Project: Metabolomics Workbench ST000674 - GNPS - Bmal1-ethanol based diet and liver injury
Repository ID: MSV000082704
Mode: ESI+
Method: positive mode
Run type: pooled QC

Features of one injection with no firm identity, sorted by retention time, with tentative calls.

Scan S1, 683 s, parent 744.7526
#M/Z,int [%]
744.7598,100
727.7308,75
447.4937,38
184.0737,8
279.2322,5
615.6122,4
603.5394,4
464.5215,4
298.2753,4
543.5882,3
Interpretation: Likely formula C50H94O2 ([M+NH4]+, ion C50H98NO2+).
Peak assignments: 279.2322 C18H31O2+ | 298.2753 C18H36NO2+ | 447.4937 C32H63+ | 464.5215 C32H66N+ | 543.5882 C39H75+ | 615.6122 C42H79O2+ | 727.7308 C50H95O2+ loss of NH3 | 744.7598 C50H98NO2+ precursor
Candidates for C50H94O2 [M+NH4]+, with the chance of each: dotriacontyl (9Z,12Z,15Z)-octadeca-9,12,15-trienoate, CCC=CCC=CCC=CCCCCCCCC(=O)OCCCCCCCCCCCCCCCCCCCCCCCCCCCCCCCC, p=0.28 | CCC=CCC=CCC=CCCCCCCCC(=O)OCCCCCCCCCCCCCCCCCCCCCCCCCCCCC(C)CC, p=0.08 | CCC=CCC=CCC=CCCCCCCCC(=O)OCCCCCCCCCCCCCCCCCCCCCCCCCCCCCC(C)C, p=0.07 | other, p=0.57

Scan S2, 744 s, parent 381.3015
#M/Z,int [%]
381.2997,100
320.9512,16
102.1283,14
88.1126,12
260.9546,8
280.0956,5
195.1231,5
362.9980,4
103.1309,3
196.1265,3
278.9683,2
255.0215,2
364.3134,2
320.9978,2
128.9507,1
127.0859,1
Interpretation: By mass alone: 102.1283 C6H16N+, 88.1126 C5H14N+. No confident formula. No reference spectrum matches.

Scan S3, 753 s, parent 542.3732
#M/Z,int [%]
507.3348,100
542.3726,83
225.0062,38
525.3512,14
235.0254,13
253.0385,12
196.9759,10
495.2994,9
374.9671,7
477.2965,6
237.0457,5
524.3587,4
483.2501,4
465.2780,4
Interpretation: Precursor loses H2O + NH3 to 507.3348. Formula candidates: C26H58NO6P2+, score 0.65. If right, neutral C26H57NO6P2, [M+H]+. If C26H58NO6P2+: fragment formulas: 507.3348 C26H53O5P2+, 253.0385 C8H15O5P2+, 196.9759 C4H7O5P2+. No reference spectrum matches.

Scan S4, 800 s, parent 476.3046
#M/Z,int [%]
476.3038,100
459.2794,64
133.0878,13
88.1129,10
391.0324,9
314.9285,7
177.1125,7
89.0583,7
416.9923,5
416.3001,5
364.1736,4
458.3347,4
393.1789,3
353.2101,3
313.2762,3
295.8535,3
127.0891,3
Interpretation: Precursor loses NH3 to 459.2794. By mass alone: 88.1129 C5H14N+. Formula candidates: C24H46NO6S+, score 0.27. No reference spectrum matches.

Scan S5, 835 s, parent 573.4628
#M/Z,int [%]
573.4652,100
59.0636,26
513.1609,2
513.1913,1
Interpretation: Best ion formula, uncertain: C38H62NaO2+. This scan alone may not settle the call.

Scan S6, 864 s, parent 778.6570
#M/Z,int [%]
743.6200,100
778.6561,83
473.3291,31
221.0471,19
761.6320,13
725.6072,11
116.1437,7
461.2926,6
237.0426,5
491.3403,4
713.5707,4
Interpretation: Precursor loses NH3 to 761.6320, H2O + NH3 to 743.6200. By mass alone: 116.1437 C7H18N+. No confident formula. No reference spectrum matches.

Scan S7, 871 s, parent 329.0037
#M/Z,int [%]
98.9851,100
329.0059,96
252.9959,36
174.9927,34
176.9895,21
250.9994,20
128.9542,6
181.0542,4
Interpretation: No confident formula. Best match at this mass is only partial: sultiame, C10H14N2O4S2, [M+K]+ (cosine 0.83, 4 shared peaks).

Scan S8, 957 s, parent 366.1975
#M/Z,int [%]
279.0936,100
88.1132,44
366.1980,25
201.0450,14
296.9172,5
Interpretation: By mass alone: 88.1132 C5H14N+. Formula candidates: C25H24N3+, score 0.16. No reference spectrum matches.

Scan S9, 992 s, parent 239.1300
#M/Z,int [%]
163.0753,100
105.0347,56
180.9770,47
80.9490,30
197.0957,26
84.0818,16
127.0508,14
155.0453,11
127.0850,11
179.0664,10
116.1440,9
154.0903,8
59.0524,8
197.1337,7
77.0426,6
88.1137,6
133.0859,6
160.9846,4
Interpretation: By mass alone: 84.0818 C5H10N+. No confident formula. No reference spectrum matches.

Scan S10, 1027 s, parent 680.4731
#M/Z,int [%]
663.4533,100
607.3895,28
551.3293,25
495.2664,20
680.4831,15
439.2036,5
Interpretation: Formula candidates: C35H72NO7P2+, score 0.09. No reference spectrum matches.

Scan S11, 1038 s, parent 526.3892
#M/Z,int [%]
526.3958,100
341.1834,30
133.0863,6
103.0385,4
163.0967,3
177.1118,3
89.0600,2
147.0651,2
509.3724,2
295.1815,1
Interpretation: By mass alone: 103.0385 C4H7O3+, 89.0600 C4H9O2+. No confident formula. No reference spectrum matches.

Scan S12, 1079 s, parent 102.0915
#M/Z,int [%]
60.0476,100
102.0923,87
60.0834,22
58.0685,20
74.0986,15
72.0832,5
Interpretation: Best ion formula, uncertain: C5H12NO+.

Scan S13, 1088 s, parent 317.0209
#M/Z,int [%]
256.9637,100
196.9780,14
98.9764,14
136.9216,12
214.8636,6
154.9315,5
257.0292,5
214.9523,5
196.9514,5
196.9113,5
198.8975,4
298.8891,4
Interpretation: Likely inorganic or metal-containing ion.

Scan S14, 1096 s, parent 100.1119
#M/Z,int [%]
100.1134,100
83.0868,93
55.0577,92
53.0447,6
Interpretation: Composition C6H14N+; not identified further. This scan alone may not settle the call.

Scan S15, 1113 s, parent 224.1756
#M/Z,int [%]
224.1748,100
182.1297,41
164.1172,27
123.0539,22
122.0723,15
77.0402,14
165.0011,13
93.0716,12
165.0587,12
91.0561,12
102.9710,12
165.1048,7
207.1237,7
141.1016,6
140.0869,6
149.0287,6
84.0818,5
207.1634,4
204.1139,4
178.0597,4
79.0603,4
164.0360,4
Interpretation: Precursor loses C3H6 to 182.1297. By mass alone: 84.0818 C5H10N+. No confident formula. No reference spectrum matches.

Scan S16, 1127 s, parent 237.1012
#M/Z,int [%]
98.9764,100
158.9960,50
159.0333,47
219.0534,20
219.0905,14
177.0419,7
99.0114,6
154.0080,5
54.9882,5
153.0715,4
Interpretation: Reads as calcium adduct ion (CaC9H20NO2Na+).

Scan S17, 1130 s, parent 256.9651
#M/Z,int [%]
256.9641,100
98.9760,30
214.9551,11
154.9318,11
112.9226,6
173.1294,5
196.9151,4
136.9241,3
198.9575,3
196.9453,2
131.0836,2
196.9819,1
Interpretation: Likely inorganic or metal-containing ion.

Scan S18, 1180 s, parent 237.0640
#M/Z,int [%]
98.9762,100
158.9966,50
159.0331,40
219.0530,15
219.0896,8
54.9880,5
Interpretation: Likely metal adduct ion.

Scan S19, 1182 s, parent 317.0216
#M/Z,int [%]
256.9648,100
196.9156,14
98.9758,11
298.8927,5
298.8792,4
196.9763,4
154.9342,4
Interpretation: Likely inorganic or metal-containing ion.

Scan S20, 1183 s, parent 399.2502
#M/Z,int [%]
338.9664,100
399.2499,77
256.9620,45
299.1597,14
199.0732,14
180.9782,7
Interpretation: Best ion formula, uncertain: C18H40O7P+. Some main peaks are unassigned, so the spectrum may be mixed.
